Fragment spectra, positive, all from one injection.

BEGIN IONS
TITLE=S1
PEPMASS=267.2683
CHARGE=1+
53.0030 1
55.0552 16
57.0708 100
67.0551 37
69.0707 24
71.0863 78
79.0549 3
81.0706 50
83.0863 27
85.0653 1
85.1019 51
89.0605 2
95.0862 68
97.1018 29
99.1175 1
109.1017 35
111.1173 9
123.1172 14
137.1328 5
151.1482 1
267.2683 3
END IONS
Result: No confident formula. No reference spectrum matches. tR 373 s.

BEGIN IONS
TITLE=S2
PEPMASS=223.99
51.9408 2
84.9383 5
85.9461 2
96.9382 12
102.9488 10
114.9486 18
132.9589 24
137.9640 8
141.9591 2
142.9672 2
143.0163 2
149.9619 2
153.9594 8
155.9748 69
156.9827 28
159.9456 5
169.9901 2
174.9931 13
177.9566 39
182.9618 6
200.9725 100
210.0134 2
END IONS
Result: Reads as inorganic or metal-containing ion. tR 383 s.

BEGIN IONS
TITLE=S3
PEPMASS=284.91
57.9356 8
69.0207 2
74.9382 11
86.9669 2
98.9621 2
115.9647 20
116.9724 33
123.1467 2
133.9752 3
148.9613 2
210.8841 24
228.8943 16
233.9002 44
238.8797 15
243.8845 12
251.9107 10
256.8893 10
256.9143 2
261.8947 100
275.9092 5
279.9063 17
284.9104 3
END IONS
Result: Reads as inorganic or metal-containing ion. tR 378 s.

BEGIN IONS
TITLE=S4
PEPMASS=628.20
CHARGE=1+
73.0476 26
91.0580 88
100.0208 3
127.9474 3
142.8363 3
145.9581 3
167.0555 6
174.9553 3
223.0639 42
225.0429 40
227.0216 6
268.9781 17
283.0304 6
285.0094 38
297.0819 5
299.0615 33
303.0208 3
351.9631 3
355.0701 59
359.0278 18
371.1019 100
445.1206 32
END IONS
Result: Reads as siloxane background ion. tR 385 s.

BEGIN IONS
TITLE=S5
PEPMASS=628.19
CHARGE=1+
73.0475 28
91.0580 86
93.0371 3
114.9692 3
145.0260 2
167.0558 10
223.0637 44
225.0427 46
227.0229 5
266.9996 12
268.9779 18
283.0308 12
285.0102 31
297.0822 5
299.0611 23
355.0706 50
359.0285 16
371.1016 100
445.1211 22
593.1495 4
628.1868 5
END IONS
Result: Reads as siloxane background ion. tR 382 s.

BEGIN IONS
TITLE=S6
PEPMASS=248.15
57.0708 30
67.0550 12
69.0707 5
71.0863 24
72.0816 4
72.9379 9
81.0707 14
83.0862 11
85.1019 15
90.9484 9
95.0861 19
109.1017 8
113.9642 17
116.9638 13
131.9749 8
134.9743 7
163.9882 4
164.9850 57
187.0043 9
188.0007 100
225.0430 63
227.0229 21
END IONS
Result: No confident formula. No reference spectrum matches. tR 372 s.

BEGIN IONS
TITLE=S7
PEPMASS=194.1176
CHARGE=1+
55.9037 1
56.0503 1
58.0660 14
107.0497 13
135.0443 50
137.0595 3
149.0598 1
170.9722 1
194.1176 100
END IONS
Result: No confident formula. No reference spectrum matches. tR 380 s.

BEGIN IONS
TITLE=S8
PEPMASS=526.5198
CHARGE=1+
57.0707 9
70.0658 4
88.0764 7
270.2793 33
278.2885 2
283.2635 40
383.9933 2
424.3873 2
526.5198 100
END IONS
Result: No confident formula. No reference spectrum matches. tR 378 s.

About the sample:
Organism or sample type: Cladosporium herbarum
Mass spectrometer: Q Exactive Plus
Study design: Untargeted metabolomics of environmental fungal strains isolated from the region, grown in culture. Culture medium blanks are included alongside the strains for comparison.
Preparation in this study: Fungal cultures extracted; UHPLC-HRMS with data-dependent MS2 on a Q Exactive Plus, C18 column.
Method: UHPLC-HRMS ddMS2 C18 Q Exactive Plus
Data set: environmental fungi dataset 01
Accession: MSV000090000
